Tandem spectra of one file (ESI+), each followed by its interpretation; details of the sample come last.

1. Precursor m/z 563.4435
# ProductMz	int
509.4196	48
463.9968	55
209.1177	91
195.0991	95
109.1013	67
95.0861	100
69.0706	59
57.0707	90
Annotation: Likely formula C36H60O3 ([M+Na]+, ion C36H60NaO3+). Likely class: Steroids and steroid derivatives. This scan alone may not settle the call. Observed at 21.5 min.
Chance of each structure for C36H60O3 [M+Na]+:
- 12% CC(=O)CCCCCCC(=O)OC1CCC2(C)C(=CCC3C2CCC2(C)C(C(C)CCCC(C)C)CCC32)C1
- 11% CC(C)CCCC(C)C1CCC2C3CC=C4CC(OC(=O)CCCCCCCC=O)CCC4(C)C3CCC12C
- 77% none of these
Peak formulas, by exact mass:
- 57.0707 C4H9+
- 69.0706 C5H9+
- 95.0861 C7H11+
- 109.1013 C8H13+
- 195.0991 C9H16NaO3+
- 209.1177 C12H17O3+

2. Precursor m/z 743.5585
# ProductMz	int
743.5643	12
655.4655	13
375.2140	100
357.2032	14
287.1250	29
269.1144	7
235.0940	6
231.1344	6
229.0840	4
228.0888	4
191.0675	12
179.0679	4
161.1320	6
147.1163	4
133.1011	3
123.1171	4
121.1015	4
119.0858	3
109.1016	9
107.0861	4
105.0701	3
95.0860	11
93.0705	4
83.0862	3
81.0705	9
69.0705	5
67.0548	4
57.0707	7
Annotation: Tentative composition C47H76NaO5+. Observed at 21.5 min.

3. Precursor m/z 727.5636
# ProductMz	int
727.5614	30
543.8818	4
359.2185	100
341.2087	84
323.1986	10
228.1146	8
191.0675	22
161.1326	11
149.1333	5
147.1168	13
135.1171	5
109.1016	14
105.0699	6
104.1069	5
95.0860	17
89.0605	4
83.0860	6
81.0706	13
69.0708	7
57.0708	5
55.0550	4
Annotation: Tentative composition C47H76NaO4+. Observed at 21.5 min.

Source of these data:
Sample origin: Homo sapiens
Instrument: Q Exactive Plus
Sample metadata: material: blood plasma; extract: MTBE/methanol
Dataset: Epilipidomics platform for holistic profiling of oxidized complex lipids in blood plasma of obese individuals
